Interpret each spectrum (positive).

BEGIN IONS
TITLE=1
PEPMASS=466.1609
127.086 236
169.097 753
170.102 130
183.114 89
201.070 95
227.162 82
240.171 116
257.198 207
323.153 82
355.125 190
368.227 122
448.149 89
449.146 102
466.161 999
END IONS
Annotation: Neutral losses: H2O to 448.149. Formula: undetermined. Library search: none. tR 92 s.

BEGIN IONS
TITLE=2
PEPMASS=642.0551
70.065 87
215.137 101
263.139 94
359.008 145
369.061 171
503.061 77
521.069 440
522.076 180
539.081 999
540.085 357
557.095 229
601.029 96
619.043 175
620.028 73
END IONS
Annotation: By mass alone: 70.065 C4H8N+. Formula: undetermined. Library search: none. tR 236 s.

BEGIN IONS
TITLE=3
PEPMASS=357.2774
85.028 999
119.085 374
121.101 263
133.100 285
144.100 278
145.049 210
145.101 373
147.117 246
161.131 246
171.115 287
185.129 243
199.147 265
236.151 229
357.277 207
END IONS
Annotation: Tentative composition C24H37O2+. (p = 0.52). tR 291 s.
Peaks:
  357.277 = precursor
  199.147 = C15H19+
  161.131 = C12H17+
  147.117 = C11H15+
  145.101 = C11H13+
  133.100 = C10H13+
  121.101 = C9H13+
  119.085 = C9H11+
  85.028 = C4H5O2+

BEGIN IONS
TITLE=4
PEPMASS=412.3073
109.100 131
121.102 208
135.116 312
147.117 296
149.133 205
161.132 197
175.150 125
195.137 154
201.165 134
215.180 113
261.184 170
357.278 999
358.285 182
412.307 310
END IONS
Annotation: Tentative composition C23H42NO5+. This scan alone may not settle the call. (p = 0.78). tR 332 s.
Peaks:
  412.307 = precursor
  215.180 = C16H23+
  201.165 = C15H21+
  195.137 = C12H19O2+
  161.132 = C12H17+
  149.133 = C11H17+
  147.117 = C11H15+
  135.116 = C10H15+
  121.102 = C9H13+
  109.100 = C8H13+

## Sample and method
Species: Acinonyx jubatus
Mass spectrometer: maXis
This injection: method: C18 UHPLC, maXis Q-TOF, positive mode; material: feces; treatment: beef-only diet; extract: 50% methanol
Dataset: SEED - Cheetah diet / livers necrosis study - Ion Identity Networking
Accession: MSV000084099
